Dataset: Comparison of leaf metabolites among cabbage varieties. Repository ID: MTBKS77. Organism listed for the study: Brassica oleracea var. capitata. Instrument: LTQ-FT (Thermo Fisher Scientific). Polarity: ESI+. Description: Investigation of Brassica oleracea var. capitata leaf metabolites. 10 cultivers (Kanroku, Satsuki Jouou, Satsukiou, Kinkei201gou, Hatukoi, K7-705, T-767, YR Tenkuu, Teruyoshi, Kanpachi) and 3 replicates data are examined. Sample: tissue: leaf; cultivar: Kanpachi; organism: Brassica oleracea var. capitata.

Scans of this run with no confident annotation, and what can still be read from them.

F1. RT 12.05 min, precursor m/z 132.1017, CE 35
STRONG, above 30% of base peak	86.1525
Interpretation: Ion formula probably C6H14NO2+. A better scan would help confirm this. Much of the strong signal is not assigned to this ion. The spectrum may be mixed.

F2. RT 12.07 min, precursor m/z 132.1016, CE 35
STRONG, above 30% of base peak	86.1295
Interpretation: Ion formula probably C6H14NO2+. A better scan would help confirm this. Much of the strong signal is not assigned to this ion. The spectrum may be mixed.

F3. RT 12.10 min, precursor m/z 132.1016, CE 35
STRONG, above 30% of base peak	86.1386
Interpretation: Ion formula probably C6H14NO2+. A better scan would help confirm this. Much of the strong signal is not assigned to this ion.

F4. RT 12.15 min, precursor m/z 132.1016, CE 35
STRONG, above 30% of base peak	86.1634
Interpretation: Ion formula probably C6H14NO2+. A better scan would help confirm this. Much of the strong signal is not assigned to this ion.

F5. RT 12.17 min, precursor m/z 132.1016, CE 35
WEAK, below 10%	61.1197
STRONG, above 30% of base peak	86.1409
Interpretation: Ion formula probably C6H14NO2+. A better scan would help confirm this. Much of the strong signal is not assigned to this ion.

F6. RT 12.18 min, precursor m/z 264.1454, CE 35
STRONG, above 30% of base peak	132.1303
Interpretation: Ion formula probably C11H22NO6+. A better scan would help confirm this. Much of the strong signal is not assigned to this ion.

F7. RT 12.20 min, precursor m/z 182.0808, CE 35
MEDIUM, 10-30%	136.1801
STRONG, above 30% of base peak	165.0556 [C9H9O3+ loss of NH3]
Interpretation: The ion is C9H12NO3+. A better scan would help confirm this.

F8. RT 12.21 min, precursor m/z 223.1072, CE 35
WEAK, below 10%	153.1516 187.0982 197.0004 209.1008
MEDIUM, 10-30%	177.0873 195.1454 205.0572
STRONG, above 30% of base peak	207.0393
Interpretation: Ion formula probably C11H15N2O3+. This ion alone may not settle the call. Much of the strong signal is not assigned to this ion.

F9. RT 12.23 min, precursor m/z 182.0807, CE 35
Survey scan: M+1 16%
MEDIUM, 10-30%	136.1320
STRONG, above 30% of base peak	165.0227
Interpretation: The ion is C9H12NO3+. A better scan would help confirm this. Much of the strong signal is not assigned to this ion.

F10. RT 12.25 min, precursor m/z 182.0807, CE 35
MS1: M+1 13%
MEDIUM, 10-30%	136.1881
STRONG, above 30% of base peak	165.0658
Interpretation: The ion is C9H12NO3+. A better scan would help confirm this. Much of the strong signal is not assigned to this ion.

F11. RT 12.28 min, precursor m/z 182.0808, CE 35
MEDIUM, 10-30%	136.1734
STRONG, above 30% of base peak	165.0554 [C9H9O3+ loss of NH3]
Interpretation: Ion formula probably C9H12NO3+.

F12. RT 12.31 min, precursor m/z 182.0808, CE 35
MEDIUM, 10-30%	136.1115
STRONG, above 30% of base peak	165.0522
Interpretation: The ion is C9H12NO3+. A better scan would help confirm this.

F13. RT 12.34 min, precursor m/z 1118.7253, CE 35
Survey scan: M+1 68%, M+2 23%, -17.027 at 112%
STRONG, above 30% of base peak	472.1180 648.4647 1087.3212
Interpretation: Ion formula probably C60H96N9O11+. This ion alone may not settle the call.

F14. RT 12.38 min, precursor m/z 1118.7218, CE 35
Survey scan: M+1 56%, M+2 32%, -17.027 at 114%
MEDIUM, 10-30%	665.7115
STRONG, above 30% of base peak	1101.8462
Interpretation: Ion formula probably C60H96N9O11+. This ion alone may not settle the call. Much of the strong signal is not assigned to this ion.

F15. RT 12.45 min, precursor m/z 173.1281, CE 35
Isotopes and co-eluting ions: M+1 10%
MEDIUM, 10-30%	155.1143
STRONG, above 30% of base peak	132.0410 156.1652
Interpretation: The ion is C8H17N2O2+. A better scan would help confirm this. Much of the strong signal is not assigned to this ion.

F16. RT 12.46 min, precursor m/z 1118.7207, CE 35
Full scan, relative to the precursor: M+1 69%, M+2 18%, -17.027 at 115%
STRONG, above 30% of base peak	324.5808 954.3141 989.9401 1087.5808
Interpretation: Ion formula probably C60H96N9O11+. This ion alone may not settle the call. Much of the strong signal is not assigned to this ion.

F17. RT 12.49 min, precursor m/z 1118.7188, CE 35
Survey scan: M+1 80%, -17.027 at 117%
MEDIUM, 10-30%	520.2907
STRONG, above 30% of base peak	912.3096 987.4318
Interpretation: Ion formula probably C60H96N9O11+. This ion alone may not settle the call. Much of the strong signal is not assigned to this ion.

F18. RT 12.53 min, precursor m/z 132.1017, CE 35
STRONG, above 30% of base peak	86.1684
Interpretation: Ion formula probably C6H14NO2+. A better scan would help confirm this. Much of the strong signal is not assigned to this ion.

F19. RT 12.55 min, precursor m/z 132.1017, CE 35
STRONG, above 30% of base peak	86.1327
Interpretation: Ion formula probably C6H14NO2+. Much of the strong signal is not assigned to this ion.

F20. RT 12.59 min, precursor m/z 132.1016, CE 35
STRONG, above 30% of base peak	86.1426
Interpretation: Ion formula probably C6H14NO2+. A better scan would help confirm this. Much of the strong signal is not assigned to this ion. The spectrum may be mixed.

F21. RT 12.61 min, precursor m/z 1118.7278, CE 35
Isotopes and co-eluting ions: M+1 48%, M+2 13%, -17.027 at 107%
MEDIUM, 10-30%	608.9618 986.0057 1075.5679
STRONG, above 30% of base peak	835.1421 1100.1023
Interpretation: Ion formula probably C60H96N9O11+. This ion alone may not settle the call. Much of the strong signal is not assigned to this ion.

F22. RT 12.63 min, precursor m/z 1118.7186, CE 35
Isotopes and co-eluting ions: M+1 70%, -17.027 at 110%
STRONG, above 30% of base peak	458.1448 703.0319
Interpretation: Ion formula probably C60H96N9O11+. This ion alone may not settle the call.
